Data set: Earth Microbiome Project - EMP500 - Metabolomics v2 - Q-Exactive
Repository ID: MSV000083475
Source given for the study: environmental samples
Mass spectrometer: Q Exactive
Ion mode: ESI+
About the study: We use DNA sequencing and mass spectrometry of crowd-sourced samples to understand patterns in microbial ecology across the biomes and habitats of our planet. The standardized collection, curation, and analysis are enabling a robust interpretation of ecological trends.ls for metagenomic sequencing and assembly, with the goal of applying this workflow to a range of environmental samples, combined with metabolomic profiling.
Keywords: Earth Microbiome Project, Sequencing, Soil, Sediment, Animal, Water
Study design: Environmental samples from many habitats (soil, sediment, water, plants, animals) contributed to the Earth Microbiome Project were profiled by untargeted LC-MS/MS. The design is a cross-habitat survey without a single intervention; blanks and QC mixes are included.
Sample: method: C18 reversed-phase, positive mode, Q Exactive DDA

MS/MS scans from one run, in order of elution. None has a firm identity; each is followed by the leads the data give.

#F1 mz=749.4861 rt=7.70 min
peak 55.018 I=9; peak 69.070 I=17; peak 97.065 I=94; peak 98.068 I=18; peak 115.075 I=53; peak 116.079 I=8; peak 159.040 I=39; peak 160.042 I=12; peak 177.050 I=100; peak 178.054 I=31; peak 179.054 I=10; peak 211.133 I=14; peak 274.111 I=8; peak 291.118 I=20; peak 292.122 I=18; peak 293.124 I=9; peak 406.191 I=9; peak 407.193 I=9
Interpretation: Small ions: 115.075 C6H11O2+, 97.065 C6H9O+, 69.070 C5H9+, 55.018 C3H3O+. Formula: undetermined. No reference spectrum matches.

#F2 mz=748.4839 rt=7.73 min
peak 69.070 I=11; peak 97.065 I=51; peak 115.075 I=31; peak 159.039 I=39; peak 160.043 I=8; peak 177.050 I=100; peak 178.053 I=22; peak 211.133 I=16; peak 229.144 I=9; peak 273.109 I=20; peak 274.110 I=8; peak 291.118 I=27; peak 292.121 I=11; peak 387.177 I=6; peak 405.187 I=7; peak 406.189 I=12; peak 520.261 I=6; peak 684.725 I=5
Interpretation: Small ions: 115.075 C6H11O2+, 97.065 C6H9O+, 69.070 C5H9+. Formula: undetermined. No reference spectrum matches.

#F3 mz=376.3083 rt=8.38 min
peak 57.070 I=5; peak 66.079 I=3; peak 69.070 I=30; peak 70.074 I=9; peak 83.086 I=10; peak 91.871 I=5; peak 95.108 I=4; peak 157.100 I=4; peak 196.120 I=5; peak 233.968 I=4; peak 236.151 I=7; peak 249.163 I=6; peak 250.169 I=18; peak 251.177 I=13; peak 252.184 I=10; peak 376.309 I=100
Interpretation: Small ions: 83.086 C6H11+, 69.070 C5H9+, 57.070 C4H9+. Formula: undetermined. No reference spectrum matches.

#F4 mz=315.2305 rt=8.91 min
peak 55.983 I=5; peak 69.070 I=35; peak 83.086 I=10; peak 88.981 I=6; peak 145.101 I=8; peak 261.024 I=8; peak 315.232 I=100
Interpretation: Small ions: 145.101 C11H13+, 83.086 C6H11+, 69.070 C5H9+. Candidate ion formulas, none certain: C19H32NaO2+ 0.08. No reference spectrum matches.

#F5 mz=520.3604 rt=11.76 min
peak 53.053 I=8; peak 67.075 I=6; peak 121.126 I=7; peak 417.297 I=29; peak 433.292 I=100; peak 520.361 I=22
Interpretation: Best ion formula, uncertain: C28H51NNaO6+.
